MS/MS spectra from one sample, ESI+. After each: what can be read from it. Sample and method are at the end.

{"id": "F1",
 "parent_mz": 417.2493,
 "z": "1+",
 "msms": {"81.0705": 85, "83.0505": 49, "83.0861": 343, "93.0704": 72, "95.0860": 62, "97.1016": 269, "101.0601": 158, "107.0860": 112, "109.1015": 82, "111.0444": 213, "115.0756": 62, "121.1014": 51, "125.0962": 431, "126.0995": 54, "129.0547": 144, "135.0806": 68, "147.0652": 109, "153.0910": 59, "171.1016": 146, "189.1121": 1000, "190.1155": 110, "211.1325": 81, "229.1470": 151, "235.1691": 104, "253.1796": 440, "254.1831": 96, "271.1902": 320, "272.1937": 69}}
Ranked ion formulas (unconfirmed): C22H33N4O4+ (93% of fragment height); C21H37O8+ (85% of fragment height). If right, neutral C22H32N4O4, [M+H]+. Under C22H33N4O4+: main product ions: 271.1902 C15H27O4+, 253.1796 C15H25O3+, 189.1121 C9H17O4+, 83.0861 C6H11+. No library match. Retention 4.7 min.

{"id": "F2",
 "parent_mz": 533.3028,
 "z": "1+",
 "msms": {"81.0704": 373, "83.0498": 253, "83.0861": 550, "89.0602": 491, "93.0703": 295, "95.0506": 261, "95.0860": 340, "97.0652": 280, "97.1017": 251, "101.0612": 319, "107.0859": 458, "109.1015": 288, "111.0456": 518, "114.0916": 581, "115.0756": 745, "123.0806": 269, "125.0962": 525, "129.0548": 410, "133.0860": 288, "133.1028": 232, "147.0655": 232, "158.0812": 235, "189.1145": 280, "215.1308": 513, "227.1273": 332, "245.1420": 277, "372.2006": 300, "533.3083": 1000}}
By mass alone: 129.0548 C6H9O3+, 115.0756 C6H11O2+, 114.0916 C6H12NO+, 107.0859 C8H11+, 95.0860 C7H11+, 89.0602 C4H9O2+, 83.0861 C6H11+, 81.0704 C6H9+. Formula: undetermined. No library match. Retention 4.7 min.

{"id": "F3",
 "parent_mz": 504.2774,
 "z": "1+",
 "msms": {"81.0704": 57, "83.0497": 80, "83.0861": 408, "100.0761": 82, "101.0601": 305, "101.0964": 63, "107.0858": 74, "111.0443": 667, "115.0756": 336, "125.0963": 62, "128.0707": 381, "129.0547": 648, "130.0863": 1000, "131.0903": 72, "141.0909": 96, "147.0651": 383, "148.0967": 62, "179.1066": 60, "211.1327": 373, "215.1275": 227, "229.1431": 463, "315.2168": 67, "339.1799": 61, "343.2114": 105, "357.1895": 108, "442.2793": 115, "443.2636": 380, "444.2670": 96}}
Ranked ion formulas (unconfirmed): C28H42NO5S+ (94% of fragment height). Under C28H42NO5S+: peaks explained: 229.1431 C12H21O4+, 130.0863 C6H12NO2+, 129.0547 C6H9O3+, 111.0443 C6H7O2+. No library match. Retention 4.6 min.

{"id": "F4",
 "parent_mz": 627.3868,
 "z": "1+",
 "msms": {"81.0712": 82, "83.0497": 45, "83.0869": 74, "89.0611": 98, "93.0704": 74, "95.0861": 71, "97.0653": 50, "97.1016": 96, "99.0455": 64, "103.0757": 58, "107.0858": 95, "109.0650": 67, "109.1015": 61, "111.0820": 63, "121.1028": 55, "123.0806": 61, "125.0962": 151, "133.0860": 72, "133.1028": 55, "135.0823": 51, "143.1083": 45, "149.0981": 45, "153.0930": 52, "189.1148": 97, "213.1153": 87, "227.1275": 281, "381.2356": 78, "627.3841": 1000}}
By mass alone: 109.1015 C8H13+, 109.0650 C7H9O+, 107.0858 C8H11+, 103.0757 C5H11O2+, 97.1016 C7H13+, 97.0653 C6H9O+, 95.0861 C7H11+, 93.0704 C7H9+. Formula: undetermined. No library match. Retention 4.8 min.

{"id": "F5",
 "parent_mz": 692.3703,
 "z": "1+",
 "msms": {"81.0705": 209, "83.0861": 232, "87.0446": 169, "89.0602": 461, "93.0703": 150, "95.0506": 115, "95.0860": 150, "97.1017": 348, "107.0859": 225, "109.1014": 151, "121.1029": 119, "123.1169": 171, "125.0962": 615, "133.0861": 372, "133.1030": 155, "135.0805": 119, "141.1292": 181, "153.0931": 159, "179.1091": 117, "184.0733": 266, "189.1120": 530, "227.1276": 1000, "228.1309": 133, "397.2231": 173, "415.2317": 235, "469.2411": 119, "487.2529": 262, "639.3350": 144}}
By mass alone: 123.1169 C9H15+, 109.1014 C8H13+, 107.0859 C8H11+, 97.1017 C7H13+, 89.0602 C4H9O2+, 87.0446 C4H7O2+, 83.0861 C6H11+, 81.0705 C6H9+. Formula: undetermined. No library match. Retention 4.7 min.

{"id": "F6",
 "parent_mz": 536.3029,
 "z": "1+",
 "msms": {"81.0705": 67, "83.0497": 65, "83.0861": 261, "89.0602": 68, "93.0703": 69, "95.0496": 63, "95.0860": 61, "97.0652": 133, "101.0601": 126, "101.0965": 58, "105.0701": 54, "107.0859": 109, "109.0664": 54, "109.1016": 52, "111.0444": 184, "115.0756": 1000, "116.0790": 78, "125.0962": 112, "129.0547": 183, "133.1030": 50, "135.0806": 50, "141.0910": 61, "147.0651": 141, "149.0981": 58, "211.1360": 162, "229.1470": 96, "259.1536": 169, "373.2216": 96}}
By mass alone: 129.0547 C6H9O3+, 115.0756 C6H11O2+, 111.0444 C6H7O2+, 107.0859 C8H11+, 101.0601 C5H9O2+, 97.0652 C6H9O+, 93.0703 C7H9+, 83.0861 C6H11+. Formula: undetermined. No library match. Retention 4.8 min.

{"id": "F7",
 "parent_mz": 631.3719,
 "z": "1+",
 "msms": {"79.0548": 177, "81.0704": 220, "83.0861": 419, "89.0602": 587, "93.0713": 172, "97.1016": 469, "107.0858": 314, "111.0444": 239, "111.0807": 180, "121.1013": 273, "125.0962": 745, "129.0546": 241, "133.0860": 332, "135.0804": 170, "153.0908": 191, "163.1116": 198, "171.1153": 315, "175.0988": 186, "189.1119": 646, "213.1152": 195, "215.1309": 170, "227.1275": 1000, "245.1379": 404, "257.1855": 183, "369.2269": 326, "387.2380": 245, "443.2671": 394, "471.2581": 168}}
By mass alone: 129.0546 C6H9O3+, 121.1013 C9H13+, 111.0444 C6H7O2+, 107.0858 C8H11+, 97.1016 C7H13+, 89.0602 C4H9O2+, 83.0861 C6H11+, 81.0704 C6H9+. Formula: undetermined. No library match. Retention 4.8 min.

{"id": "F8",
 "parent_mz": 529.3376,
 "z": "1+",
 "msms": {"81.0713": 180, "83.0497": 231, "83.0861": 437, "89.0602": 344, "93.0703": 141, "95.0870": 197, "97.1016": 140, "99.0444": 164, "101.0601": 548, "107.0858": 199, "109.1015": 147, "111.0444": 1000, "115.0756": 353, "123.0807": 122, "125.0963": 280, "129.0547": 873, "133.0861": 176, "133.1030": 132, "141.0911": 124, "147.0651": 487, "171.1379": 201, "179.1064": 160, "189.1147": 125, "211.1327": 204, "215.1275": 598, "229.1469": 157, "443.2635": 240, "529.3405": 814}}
Ranked ion formulas (unconfirmed): C28H49O9+ (89% of fragment height). If right, neutral C28H48O9, [M+H]+. Under C28H49O9+: peaks explained: 215.1275 C11H19O4+, 129.0547 C6H9O3+, 111.0444 C6H7O2+. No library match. Retention 5.0 min.

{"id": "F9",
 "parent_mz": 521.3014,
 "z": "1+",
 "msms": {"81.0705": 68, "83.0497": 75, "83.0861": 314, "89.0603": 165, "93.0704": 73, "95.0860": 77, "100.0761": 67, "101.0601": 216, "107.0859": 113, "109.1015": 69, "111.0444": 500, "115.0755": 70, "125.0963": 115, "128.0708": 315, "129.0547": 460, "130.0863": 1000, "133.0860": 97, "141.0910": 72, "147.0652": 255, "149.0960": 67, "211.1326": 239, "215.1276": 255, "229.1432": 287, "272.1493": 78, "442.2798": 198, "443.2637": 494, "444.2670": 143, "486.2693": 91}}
By mass alone: 147.0652 C6H11O4+, 130.0863 C6H12NO2+, 129.0547 C6H9O3+, 128.0708 C6H10NO2+, 111.0444 C6H7O2+, 101.0601 C5H9O2+, 89.0603 C4H9O2+, 83.0861 C6H11+. Formula: undetermined. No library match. Retention 4.6 min.

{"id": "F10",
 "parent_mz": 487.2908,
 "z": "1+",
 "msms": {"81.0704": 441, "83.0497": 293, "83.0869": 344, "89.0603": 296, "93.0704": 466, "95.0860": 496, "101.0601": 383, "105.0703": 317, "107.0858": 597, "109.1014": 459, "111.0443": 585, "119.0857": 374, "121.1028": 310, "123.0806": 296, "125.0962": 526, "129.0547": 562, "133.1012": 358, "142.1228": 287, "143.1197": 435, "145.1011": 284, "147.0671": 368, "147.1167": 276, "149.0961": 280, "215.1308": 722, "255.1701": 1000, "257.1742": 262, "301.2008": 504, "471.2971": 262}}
By mass alone: 129.0547 C6H9O3+, 111.0443 C6H7O2+, 109.1014 C8H13+, 107.0858 C8H11+, 101.0601 C5H9O2+, 95.0860 C7H11+, 93.0704 C7H9+, 81.0704 C6H9+. Formula: undetermined. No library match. Retention 5.0 min.

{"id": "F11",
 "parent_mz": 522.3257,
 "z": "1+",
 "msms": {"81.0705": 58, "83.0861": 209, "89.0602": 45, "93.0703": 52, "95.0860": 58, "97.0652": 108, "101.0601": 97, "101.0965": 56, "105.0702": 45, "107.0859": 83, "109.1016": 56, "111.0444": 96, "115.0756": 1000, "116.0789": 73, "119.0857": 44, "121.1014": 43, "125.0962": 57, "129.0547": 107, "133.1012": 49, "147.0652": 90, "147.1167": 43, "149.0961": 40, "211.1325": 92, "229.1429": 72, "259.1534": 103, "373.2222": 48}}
Assigned ions: 129.0547 C6H9O3+, 115.0756 C6H11O2+, 111.0444 C6H7O2+, 101.0601 C5H9O2+, 97.0652 C6H9O+, 83.0861 C6H11+. Likely formula C25H44O10 ([M+NH4]+, ion C25H48NO10+). Retention 4.8 min.

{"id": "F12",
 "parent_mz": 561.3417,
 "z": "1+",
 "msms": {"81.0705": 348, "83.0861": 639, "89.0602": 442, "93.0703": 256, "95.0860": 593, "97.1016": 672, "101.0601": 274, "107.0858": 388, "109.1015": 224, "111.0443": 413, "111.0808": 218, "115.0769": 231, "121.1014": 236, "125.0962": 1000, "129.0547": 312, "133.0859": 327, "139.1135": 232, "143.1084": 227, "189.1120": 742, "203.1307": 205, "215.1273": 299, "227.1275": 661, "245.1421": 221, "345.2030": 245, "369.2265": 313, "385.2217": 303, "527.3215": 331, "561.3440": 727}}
By mass alone: 129.0547 C6H9O3+, 111.0443 C6H7O2+, 107.0858 C8H11+, 97.1016 C7H13+, 95.0860 C7H11+, 89.0602 C4H9O2+, 83.0861 C6H11+, 81.0705 C6H9+. Formula: undetermined. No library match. Retention 4.9 min.

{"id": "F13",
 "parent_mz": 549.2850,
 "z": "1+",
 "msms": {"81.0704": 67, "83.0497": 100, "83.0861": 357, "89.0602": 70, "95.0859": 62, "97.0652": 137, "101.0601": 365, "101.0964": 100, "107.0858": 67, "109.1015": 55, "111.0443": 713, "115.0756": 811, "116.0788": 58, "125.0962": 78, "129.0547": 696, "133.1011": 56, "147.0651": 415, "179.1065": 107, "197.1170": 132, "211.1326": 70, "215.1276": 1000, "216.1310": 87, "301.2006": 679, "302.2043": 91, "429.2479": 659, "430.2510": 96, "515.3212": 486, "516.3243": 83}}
By mass alone: 129.0547 C6H9O3+, 115.0756 C6H11O2+, 111.0443 C6H7O2+, 101.0964 C6H13O+, 101.0601 C5H9O2+, 97.0652 C6H9O+, 83.0861 C6H11+, 83.0497 C5H7O+. Formula: undetermined. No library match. Retention 5.0 min.

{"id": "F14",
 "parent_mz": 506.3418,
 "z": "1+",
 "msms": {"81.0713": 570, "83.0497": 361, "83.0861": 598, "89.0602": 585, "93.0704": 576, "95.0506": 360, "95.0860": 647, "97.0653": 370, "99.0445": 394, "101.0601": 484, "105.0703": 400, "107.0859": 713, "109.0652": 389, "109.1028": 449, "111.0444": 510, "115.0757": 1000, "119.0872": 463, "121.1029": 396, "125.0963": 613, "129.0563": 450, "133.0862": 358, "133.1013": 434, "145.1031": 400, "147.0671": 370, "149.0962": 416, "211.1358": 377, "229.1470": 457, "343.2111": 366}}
By mass alone: 115.0757 C6H11O2+, 111.0444 C6H7O2+, 107.0859 C8H11+, 101.0601 C5H9O2+, 95.0860 C7H11+, 93.0704 C7H9+, 89.0602 C4H9O2+, 83.0861 C6H11+. Formula: undetermined. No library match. Retention 4.7 min.

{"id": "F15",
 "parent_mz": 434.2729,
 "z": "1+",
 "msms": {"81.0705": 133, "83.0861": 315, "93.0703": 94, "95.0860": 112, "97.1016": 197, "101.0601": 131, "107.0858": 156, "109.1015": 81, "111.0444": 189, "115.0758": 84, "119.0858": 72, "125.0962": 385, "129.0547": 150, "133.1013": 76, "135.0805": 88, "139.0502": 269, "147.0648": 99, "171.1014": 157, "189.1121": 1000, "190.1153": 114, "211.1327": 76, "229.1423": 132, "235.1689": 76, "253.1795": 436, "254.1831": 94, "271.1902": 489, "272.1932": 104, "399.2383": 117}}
By mass alone: 139.0502 C6H7N2O2+, 129.0547 C6H9O3+, 111.0444 C6H7O2+, 107.0858 C8H11+, 101.0601 C5H9O2+, 97.1016 C7H13+, 83.0861 C6H11+, 81.0705 C6H9+. Formula: undetermined. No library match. Retention 4.7 min.

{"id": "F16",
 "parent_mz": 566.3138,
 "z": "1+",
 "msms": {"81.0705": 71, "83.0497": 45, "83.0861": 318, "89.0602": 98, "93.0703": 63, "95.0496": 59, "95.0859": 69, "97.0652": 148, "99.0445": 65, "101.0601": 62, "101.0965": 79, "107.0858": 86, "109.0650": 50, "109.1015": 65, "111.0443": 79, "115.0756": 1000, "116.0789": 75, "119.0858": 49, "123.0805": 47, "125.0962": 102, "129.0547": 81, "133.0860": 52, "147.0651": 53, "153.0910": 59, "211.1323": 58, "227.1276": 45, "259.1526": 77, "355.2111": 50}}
By mass alone: 129.0547 C6H9O3+, 115.0756 C6H11O2+, 111.0443 C6H7O2+, 107.0858 C8H11+, 101.0965 C6H13O+, 97.0652 C6H9O+, 89.0602 C4H9O2+, 83.0861 C6H11+. Ranked ion formulas (unconfirmed): C30H48NO7S+ (92% of fragment height). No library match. Retention 5.0 min.

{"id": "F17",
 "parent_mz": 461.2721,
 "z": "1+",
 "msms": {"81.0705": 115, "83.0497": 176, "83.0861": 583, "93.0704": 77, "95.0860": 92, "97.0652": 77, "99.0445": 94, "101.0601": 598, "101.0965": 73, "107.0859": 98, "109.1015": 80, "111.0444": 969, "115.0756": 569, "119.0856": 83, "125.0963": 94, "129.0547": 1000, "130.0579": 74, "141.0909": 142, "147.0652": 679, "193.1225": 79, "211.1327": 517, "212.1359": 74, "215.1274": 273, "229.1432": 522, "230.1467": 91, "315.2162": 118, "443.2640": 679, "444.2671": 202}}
Fragments: 443.2640 C23H39O8+, 129.0547 C6H9O3+, 111.0444 C6H7O2+. Likely formula C23H40O9 ([M+H]+, ion C23H41O9+). Retention 4.7 min.

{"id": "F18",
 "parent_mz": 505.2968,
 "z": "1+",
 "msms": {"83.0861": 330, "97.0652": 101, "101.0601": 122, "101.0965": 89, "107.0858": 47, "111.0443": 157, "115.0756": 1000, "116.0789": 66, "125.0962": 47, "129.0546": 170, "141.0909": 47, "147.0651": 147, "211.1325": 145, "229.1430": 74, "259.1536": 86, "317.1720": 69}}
By mass alone: 129.0546 C6H9O3+, 115.0756 C6H11O2+, 111.0443 C6H7O2+, 101.0965 C6H13O+, 101.0601 C5H9O2+, 97.0652 C6H9O+, 83.0861 C6H11+. Formula: undetermined. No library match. Retention 4.9 min.

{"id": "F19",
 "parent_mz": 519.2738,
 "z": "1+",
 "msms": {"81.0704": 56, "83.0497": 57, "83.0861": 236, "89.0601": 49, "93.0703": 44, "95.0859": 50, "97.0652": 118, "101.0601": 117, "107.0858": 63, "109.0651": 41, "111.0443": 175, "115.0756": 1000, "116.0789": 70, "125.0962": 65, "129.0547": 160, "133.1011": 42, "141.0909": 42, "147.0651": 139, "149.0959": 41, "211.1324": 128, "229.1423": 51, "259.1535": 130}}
By mass alone: 129.0547 C6H9O3+, 115.0756 C6H11O2+, 111.0443 C6H7O2+, 107.0858 C8H11+, 101.0601 C5H9O2+, 97.0652 C6H9O+, 83.0861 C6H11+, 83.0497 C5H7O+. Formula: undetermined. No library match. Retention 4.8 min.

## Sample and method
Source given for the study: environmental samples
MS platform: Q Exactive
Preparation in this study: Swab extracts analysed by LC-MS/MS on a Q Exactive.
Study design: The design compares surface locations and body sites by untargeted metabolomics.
Material: car surface swab
Project: MS Human habitat Group 3
Accession: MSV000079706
